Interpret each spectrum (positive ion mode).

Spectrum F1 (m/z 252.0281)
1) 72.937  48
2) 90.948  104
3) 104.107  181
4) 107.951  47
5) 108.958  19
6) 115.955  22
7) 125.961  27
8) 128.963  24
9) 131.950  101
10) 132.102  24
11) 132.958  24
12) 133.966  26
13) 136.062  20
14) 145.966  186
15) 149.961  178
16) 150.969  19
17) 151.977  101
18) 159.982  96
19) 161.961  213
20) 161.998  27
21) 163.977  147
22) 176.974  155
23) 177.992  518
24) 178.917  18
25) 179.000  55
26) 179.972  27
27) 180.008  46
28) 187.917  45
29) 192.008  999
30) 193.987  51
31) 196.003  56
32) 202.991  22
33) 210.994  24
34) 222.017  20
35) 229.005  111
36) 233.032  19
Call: Probably not a sample metabolite as such: iron adduct ion, FeC7H16O6+. Estimated probability 0.90. Eluted at 1.0 min.

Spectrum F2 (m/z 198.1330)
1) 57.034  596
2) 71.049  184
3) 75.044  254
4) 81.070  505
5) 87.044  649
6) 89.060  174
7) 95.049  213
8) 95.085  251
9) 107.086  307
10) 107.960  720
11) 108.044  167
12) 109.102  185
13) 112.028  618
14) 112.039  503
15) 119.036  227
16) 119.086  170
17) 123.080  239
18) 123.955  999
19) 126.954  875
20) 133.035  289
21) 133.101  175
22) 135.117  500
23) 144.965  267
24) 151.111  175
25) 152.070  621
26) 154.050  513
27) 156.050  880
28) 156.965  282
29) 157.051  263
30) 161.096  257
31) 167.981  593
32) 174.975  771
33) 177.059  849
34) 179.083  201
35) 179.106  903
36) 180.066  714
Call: Composition C7H20NO5+; not identified further. Another ion of the same compound would help confirm this. Much of the strong signal is not assigned to this ion. Eluted at 1.0 min.

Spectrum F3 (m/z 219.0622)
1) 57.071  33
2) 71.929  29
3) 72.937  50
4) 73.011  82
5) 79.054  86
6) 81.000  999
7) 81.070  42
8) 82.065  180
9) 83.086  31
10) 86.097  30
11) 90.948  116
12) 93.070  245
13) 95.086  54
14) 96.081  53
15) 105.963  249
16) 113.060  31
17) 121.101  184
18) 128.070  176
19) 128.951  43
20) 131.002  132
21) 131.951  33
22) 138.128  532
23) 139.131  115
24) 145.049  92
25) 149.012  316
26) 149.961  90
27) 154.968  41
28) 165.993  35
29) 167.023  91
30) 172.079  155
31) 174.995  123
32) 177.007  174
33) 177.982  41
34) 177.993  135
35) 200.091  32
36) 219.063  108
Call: Ion formula probably C7H16KO5+. Another ion of the same compound would help confirm this. Much of the strong signal is not assigned to this ion. Eluted at 1.0 min.

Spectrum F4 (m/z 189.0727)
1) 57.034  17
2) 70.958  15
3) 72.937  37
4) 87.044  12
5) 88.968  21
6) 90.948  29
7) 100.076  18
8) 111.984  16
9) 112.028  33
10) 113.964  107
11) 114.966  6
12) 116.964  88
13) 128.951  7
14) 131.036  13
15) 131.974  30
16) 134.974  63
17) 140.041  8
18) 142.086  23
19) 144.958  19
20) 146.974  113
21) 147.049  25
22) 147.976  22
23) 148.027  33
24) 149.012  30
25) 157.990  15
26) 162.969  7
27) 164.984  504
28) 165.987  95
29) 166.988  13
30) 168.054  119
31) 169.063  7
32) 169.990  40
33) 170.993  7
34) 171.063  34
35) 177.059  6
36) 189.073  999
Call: Composition C6H14NaO5+; not identified further. Another ion of the same compound would help confirm this. Eluted at 1.0 min.

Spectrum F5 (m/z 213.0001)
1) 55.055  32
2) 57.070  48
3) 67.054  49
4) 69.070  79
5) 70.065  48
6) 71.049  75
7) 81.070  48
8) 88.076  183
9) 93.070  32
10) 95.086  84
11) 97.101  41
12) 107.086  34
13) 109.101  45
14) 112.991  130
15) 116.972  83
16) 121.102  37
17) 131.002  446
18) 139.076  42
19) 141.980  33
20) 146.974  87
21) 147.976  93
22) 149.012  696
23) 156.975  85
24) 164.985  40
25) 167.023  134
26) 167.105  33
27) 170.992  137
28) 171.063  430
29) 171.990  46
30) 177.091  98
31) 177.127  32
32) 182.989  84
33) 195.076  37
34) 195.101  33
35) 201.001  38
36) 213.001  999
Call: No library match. No formula scored well. Losses from the precursor: CH2O to 182.989. Eluted at 1.0 min.

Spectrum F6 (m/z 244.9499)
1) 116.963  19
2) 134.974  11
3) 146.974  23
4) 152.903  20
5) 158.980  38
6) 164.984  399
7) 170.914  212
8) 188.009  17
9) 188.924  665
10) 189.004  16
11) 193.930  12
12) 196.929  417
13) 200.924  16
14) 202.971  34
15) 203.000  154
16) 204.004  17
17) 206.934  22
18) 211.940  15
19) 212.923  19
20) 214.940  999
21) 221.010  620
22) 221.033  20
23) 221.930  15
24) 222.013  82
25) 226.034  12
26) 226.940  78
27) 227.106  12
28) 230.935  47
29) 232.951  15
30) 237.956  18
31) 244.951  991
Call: Likely inorganic or metal-containing ion. Estimated probability 0.80. Eluted at 1.0 min.

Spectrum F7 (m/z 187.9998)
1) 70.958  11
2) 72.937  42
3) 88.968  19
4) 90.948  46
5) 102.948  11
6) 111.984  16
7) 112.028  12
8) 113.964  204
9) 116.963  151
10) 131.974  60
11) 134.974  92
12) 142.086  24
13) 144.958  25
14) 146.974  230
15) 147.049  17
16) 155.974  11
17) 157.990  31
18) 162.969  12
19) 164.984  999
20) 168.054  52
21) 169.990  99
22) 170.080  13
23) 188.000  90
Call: Likely inorganic or metal-containing ion. Estimated probability 0.80. Eluted at 1.0 min.

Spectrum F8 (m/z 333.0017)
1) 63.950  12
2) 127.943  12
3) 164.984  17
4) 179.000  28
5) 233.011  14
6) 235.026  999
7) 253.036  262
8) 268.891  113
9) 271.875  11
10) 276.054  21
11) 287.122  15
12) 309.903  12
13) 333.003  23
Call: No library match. No formula scored well. Losses from the precursor: HPO3 to 253.036, H3PO4 to 235.026. Eluted at 1.0 min.

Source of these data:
Source: Ceratotherium simum
MS platform: Q Exactive
Study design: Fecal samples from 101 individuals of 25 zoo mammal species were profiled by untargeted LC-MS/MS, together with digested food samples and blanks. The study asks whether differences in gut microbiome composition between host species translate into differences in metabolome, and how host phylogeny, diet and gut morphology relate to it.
Method: LC-MS/MS, Q Exactive, DDA
Extract: 50% methanol
Material: feces
Dataset: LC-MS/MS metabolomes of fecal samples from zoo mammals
